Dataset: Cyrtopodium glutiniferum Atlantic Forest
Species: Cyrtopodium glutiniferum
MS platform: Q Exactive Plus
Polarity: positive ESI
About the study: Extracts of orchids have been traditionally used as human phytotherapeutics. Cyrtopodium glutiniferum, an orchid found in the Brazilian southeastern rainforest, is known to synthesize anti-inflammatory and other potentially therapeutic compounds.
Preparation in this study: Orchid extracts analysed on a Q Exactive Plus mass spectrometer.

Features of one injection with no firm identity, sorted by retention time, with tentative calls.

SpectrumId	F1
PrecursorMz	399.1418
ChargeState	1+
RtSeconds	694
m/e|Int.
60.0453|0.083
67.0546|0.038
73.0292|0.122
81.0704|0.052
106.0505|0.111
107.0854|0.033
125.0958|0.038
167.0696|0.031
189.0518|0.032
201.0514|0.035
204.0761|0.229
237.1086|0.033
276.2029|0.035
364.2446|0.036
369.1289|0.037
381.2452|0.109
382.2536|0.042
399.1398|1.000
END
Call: Low-mass fragments fit 106.0505 C3H8NO3+, 81.0704 C6H9+, 73.0292 C3H5O2+, 67.0546 C5H7+. No confident formula. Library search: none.

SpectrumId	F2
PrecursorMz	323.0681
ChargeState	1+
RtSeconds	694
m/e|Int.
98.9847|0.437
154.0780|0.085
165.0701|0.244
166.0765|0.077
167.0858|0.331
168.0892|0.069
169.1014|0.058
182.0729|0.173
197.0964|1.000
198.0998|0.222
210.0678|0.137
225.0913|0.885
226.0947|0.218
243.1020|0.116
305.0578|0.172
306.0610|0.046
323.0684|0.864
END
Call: Ion formula probably C15H16O6P+. (p = 0.79).
Peak assignments: 98.9847 H4O4P+; 165.0701 C13H9+; 167.0858 C13H11+; 169.1014 C13H13+; 182.0729 C13H10O+•; 197.0964 C14H13O+; 210.0678 C14H10O2+•; 225.0913 C15H13O2+; 243.1020 C15H15O3+; 305.0578 C15H14O5P+; 323.0684 precursor

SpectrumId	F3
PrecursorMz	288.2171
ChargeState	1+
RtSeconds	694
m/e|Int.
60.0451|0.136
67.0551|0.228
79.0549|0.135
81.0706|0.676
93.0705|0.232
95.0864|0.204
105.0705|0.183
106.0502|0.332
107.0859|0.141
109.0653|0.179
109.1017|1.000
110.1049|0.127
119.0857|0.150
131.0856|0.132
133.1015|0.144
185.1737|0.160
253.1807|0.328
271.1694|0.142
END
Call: Ion formula probably C15H30NO4+. (p = 0.84).
Peak assignments: 67.0551 C5H7+; 79.0549 C6H7+; 81.0706 C6H9+; 93.0705 C7H9+; 95.0864 C7H11+; 105.0705 C8H9+; 107.0859 C8H11+; 109.0653 C7H9O+; 109.1017 C8H13+; 119.0857 C9H11+; 131.0856 C10H11+; 133.1015 C10H13+; 253.1807 C15H25O3+

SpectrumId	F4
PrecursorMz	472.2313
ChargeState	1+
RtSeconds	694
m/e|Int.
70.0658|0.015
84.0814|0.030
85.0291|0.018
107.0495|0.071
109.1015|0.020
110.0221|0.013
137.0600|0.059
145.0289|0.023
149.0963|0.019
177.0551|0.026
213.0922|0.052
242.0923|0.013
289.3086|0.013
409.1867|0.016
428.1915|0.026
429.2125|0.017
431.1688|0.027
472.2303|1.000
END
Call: Low-mass fragments fit 149.0963 C10H13O+, 109.1015 C8H13+, 107.0495 C7H7O+, 85.0291 C4H5O2+, 84.0814 C5H10N+, 70.0658 C4H8N+. Commonly read as 84.0814 (lysine or pipecolate immonium), 70.0658 (proline immonium), though other structures fit. Ranked ion formulas (unconfirmed): C24H35NNaO7+ 0.14. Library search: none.

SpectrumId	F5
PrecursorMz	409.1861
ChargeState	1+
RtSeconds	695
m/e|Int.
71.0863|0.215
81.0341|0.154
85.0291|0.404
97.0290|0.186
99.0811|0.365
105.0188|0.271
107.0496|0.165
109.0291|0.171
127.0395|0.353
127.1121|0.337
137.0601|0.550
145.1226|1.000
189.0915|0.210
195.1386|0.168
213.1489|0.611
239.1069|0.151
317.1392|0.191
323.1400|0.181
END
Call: Low-mass fragments fit 145.1226 C8H17O2+, 127.1121 C8H15O+, 127.0395 C6H7O3+, 109.0291 C6H5O2+, 107.0496 C7H7O+, 105.0188 C3H5O4+, 99.0811 C6H11O+, 97.0290 C5H5O2+, 85.0291 C4H5O2+, 81.0341 C5H5O+. No confident formula. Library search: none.

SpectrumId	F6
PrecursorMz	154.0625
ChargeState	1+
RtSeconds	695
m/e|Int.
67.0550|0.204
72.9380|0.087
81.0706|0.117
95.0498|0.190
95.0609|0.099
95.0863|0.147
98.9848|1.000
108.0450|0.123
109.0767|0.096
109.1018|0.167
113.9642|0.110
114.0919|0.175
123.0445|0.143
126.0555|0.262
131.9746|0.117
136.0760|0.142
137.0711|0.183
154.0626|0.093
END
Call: Low-mass fragments fit 126.0555 C6H8NO2+, 123.0445 C7H7O2+, 108.0450 C6H6NO+, 95.0609 C5H7N2+, 95.0498 C6H7O+, 81.0706 C6H9+. No confident formula. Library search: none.

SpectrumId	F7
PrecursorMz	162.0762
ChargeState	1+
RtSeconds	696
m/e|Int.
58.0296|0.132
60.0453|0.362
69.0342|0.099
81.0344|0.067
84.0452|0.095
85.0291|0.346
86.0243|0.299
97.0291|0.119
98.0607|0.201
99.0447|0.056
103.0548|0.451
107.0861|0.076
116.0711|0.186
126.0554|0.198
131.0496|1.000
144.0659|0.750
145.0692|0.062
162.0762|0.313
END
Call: Ion formula C6H12NO4+; adduct and structure open. (p = 1.00).
Ranked candidates: 2-amino-3,4,5,6-tetrahydroxyhexanal, NC(C=O)C(O)C(O)C(O)CO as [M+H-H2O]+, p=0.11; Glucosamine, NC1C(O)OC(CO)C(O)C1O as [M+H-H2O]+, p=0.05; 3-amino-2,3-dideoxy-scyllo-inosose, NC1CC(=O)C(O)C(O)C1O as [M+H]+, p=0.03; something else, p=0.81
Peak assignments: 58.0296 C2H4NO+; 60.0453 C2H6NO+; 69.0342 C4H5O+; 81.0344 C5H5O+; 84.0452 C4H6NO+; 85.0291 C4H5O2+; 86.0243 C3H4NO2+; 97.0291 C5H5O2+; 98.0607 C5H8NO+; 99.0447 C5H7O2+; 116.0711 C5H10NO2+; 126.0554 C6H8NO2+; 144.0659 C6H10NO3+; 162.0762 precursor

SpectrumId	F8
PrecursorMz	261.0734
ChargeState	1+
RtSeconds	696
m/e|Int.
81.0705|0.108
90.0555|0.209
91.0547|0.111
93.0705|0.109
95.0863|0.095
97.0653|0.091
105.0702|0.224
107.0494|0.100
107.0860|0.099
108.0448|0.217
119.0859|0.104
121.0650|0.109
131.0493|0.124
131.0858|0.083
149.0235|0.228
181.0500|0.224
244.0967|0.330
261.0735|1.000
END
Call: Low-mass fragments fit 149.0235 C8H5O3+, 131.0858 C10H11+, 131.0493 C9H7O+, 121.0650 C8H9O+, 119.0859 C9H11+, 108.0448 C6H6NO+, 107.0860 C8H11+, 107.0494 C7H7O+, 105.0702 C8H9+, 97.0653 C6H9O+, 95.0863 C7H11+, 93.0705 C7H9+, 91.0547 C7H7+, 90.0555 C3H8NO2+, 81.0705 C6H9+. Commonly read as 149.0235 (phthalate), 91.0547 (benzyl or tropylium), though other structures fit. No confident formula. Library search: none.

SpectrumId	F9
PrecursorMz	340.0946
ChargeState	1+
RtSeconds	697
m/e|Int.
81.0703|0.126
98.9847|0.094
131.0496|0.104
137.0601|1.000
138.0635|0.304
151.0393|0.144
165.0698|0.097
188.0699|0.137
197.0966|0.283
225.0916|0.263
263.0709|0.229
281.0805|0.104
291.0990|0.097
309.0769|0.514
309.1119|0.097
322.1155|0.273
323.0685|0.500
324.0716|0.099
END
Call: Ion formula probably C15H19NO6P+. This ion alone may not settle the call. (p = 0.74).
Peak assignments: 81.0703 C6H9+; 98.9847 H4O4P+; 131.0496 C9H7O+; 137.0601 C8H9O2+; 151.0393 C8H7O3+; 165.0698 C13H9+; 197.0966 C14H13O+; 263.0709 C13H14NO3P+•; 309.0769 C14H16NO5P+•; 323.0685 C15H16O6P+

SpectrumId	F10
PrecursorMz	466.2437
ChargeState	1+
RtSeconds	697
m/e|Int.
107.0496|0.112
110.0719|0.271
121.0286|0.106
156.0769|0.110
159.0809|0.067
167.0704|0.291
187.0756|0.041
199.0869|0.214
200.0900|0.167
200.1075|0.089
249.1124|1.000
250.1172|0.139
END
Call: Low-mass fragments fit 121.0286 C7H5O2+, 110.0719 C5H8N3+, 107.0496 C7H7O+. Commonly read as 110.0719 (histidine immonium), though other structures fit. No confident formula. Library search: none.

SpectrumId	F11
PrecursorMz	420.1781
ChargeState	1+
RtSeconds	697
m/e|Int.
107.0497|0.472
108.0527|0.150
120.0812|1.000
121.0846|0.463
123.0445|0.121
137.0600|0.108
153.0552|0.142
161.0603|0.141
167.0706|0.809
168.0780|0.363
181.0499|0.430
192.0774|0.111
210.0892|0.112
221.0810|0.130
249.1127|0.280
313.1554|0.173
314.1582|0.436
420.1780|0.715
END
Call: Low-mass fragments fit 153.0552 C8H9O3+, 123.0445 C7H7O2+, 120.0812 C8H10N+, 107.0497 C7H7O+. Commonly read as 120.0812 (phenylalanine immonium), though other structures fit. No confident formula. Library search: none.

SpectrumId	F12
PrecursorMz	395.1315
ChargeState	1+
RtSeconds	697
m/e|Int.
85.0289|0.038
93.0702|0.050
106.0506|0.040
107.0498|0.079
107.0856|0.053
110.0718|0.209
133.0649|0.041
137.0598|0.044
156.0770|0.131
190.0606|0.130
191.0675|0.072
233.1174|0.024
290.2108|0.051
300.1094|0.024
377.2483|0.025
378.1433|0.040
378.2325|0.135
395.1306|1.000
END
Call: Ion formula probably C17H24NaO9+. This ion alone may not settle the call.

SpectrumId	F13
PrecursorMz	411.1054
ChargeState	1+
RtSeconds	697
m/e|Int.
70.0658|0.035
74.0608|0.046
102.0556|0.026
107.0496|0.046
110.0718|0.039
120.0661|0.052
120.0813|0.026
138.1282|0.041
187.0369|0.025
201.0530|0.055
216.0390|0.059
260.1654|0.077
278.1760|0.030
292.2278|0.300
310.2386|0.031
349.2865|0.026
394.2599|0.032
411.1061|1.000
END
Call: Low-mass fragments fit 138.1282 C9H16N+, 120.0813 C8H10N+, 120.0661 C4H10NO3+, 110.0718 C5H8N3+, 107.0496 C7H7O+, 102.0556 C4H8NO2+, 74.0608 C3H8NO+, 70.0658 C4H8N+. No confident formula. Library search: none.

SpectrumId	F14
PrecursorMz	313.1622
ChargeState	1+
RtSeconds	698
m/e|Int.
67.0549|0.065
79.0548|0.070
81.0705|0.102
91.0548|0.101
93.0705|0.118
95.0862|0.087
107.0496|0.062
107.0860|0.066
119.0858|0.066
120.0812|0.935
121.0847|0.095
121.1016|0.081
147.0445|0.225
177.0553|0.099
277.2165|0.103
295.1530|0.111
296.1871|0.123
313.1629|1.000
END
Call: Losses from the precursor: H2O to 295.1530. Low-mass fragments fit 121.1016 C9H13+, 120.0812 C8H10N+, 119.0858 C9H11+, 107.0860 C8H11+, 107.0496 C7H7O+, 95.0862 C7H11+, 93.0705 C7H9+, 91.0548 C7H7+, 81.0705 C6H9+, 79.0548 C6H7+, 67.0549 C5H7+. Commonly read as 120.0812 (phenylalanine immonium), though other structures fit. No confident formula. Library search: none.

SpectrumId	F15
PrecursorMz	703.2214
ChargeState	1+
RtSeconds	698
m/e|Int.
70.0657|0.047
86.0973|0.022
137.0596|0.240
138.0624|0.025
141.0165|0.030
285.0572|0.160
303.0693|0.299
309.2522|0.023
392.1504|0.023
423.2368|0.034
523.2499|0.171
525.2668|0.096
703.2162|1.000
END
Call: Low-mass fragments fit 86.0973 C5H12N+, 70.0657 C4H8N+. Commonly read as 70.0657 (proline immonium), though other structures fit. No confident formula. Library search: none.

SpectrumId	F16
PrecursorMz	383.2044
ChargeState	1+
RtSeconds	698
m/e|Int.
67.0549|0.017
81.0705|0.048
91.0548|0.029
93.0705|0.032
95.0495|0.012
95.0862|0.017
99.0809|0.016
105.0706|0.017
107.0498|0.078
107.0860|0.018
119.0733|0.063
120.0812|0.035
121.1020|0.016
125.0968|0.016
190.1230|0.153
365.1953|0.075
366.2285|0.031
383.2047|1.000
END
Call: Losses from the precursor: H2O to 365.1953. Low-mass fragments fit 125.0968 C8H13O+, 121.1020 C9H13+, 120.0812 C8H10N+, 107.0860 C8H11+, 107.0498 C7H7O+, 105.0706 C8H9+, 99.0809 C6H11O+, 95.0862 C7H11+, 95.0495 C6H7O+, 93.0705 C7H9+, 91.0548 C7H7+, 81.0705 C6H9+, 67.0549 C5H7+. Commonly read as 120.0812 (phenylalanine immonium), 91.0548 (benzyl or tropylium), though other structures fit. No confident formula. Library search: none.

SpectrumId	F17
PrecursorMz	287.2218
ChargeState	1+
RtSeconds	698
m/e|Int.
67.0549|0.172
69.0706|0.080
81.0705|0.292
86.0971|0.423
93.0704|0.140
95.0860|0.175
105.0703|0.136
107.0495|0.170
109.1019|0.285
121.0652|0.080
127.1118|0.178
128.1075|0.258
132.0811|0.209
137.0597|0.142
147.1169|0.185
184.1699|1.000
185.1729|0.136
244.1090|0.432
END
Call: Low-mass fragments fit 132.0811 C9H10N+, 127.1118 C8H15O+, 109.1019 C8H13+, 95.0860 C7H11+, 86.0971 C5H12N+, 81.0705 C6H9+, 69.0706 C5H9+, 67.0549 C5H7+. Commonly read as 86.0971 (leucine or isoleucine immonium), though other structures fit. No confident formula. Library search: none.

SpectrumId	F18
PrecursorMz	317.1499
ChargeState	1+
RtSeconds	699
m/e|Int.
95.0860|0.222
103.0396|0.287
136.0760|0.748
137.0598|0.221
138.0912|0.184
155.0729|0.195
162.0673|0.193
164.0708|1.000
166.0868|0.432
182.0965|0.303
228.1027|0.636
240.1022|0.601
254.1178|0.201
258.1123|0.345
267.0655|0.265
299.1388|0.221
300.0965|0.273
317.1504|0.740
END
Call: C17H21N2O4+; most likely C17H20N2O4 as [M+H]+. No structure assigned. (p = 0.76).
Ranked candidates for C17H20N2O4 [M+H]+: Cc1ncc(CO)c(CNC(Cc2ccccc2)C(=O)O)c1O, p=0.14; something else, p=0.86
Peak assignments: 95.0860 C7H11+; 103.0396 C4H7O3+; 136.0760 C8H10NO+; 137.0598 C8H9O2+; 138.0912 C8H12NO+; 155.0729 C11H9N+•; 162.0673 C10H10O2+•; 164.0708 C9H10NO2+; 166.0868 C9H12NO2+; 182.0965 C13H12N+; 228.1027 C14H14NO2+; 240.1022 C15H14NO2+; 254.1178 C16H16NO2+; 317.1504 precursor

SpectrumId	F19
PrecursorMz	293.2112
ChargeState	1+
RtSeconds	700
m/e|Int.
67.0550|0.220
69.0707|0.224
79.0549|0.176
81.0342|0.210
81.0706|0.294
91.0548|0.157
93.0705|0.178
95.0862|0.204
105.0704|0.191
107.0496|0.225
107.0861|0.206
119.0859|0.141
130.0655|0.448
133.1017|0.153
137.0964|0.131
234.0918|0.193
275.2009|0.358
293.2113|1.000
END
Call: C18H29O3+; most likely C18H28O3 as [M+H]+. No structure assigned. (p = 0.84).
Peak assignments: 67.0550 C5H7+; 69.0707 C5H9+; 79.0549 C6H7+; 81.0342 C5H5O+; 81.0706 C6H9+; 91.0548 C7H7+; 93.0705 C7H9+; 95.0862 C7H11+; 105.0704 C8H9+; 107.0496 C7H7O+; 107.0861 C8H11+; 119.0859 C9H11+; 133.1017 C10H13+; 137.0964 C9H13O+; 275.2009 C18H27O2+; 293.2113 precursor

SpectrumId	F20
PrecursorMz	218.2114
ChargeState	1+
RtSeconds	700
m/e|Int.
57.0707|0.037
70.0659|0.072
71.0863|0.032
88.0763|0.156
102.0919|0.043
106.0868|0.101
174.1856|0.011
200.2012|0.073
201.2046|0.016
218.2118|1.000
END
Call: [M+H]+ of C12H27NO2; best candidate, uncertain: 2-[2-hydroxyethyl(octyl)amino]ethanol, CCCCCCCCN(CCO)CCO. Likely class: Organonitrogen compounds. (p = 0.60).
Ranked candidates: 2-[2-hydroxyethyl(octyl)amino]ethanol, CCCCCCCCN(CCO)CCO as [M+H]+, p=0.60; Dodecanoic acid, CCCCCCCCCCCC(=O)O as [M+NH4]+, p=0.07; something else, p=0.33
Peak assignments: 57.0707 C4H9+; 70.0659 C4H8N+; 71.0863 C5H11+; 88.0763 C4H10NO+; 102.0919 C5H12NO+; 106.0868 C4H12NO2+; 174.1856 C10H24NO+; 200.2012 C12H26NO+; 218.2118 precursor

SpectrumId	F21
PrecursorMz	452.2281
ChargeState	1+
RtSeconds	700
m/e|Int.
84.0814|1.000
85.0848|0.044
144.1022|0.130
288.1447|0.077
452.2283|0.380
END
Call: C23H34NO8+; most likely C23H33NO8 as [M+H]+. No structure assigned. (p = 0.85).
Peak assignments: 84.0814 C5H10N+; 144.1022 C7H14NO2+; 288.1447 C13H22NO6+; 452.2283 precursor

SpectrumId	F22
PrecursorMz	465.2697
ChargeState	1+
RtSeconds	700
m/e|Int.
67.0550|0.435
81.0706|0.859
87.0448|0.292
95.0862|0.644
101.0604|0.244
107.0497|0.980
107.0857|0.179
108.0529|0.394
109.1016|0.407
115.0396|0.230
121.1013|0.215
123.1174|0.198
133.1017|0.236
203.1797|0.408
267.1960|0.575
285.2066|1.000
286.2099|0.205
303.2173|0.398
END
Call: C22H41O10+; most likely C22H40O10 as [M+H]+. No structure assigned. (p = 0.88).
Peak assignments: 67.0550 C5H7+; 81.0706 C6H9+; 87.0448 C4H7O2+; 95.0862 C7H11+; 101.0604 C5H9O2+; 107.0497 C7H7O+; 107.0857 C8H11+; 109.1016 C8H13+; 115.0396 C5H7O3+; 121.1013 C9H13+; 123.1174 C9H15+; 133.1017 C10H13+; 203.1797 C15H23+; 267.1960 C16H27O3+; 285.2066 C16H29O4+; 303.2173 C16H31O5+

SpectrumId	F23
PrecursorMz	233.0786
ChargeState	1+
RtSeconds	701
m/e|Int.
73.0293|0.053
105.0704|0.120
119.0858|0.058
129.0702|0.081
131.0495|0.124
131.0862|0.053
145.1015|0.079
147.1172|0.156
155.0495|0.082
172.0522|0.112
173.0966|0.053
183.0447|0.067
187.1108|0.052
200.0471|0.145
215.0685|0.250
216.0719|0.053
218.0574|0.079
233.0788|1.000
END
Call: C11H14NaO4+; most likely C11H14O4 as [M+Na]+. No structure assigned. This ion alone may not settle the call. (p = 0.85).
Peak assignments: 73.0293 C3H5O2+; 105.0704 C8H9+; 119.0858 C9H11+; 129.0702 C10H9+; 131.0495 C9H7O+; 131.0862 C10H11+; 155.0495 C11H7O+; 215.0685 C11H12NaO3+; 233.0788 precursor

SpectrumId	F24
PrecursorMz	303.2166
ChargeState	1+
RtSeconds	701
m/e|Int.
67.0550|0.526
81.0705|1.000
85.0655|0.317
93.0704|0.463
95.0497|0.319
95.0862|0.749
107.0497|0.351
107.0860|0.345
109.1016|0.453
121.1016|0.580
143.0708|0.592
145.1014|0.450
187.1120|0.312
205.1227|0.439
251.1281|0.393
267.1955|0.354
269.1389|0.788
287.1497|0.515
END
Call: Ion formula probably C16H31O5+. (p = 0.77).
Peak assignments: 67.0550 C5H7+; 81.0705 C6H9+; 85.0655 C5H9O+; 93.0704 C7H9+; 95.0497 C6H7O+; 95.0862 C7H11+; 107.0497 C7H7O+; 107.0860 C8H11+; 109.1016 C8H13+; 121.1016 C9H13+; 143.0708 C7H11O3+; 145.1014 C11H13+; 187.1120 C13H15O+; 205.1227 C13H17O2+

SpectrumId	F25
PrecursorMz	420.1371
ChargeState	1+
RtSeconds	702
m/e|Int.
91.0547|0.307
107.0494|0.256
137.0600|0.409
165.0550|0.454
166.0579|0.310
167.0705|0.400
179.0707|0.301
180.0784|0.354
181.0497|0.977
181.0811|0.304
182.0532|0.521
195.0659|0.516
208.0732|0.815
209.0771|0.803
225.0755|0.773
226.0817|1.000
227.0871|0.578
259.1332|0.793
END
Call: Low-mass fragments fit 107.0494 C7H7O+, 91.0547 C7H7+. Commonly read as 91.0547 (benzyl or tropylium), though other structures fit. No confident formula. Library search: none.
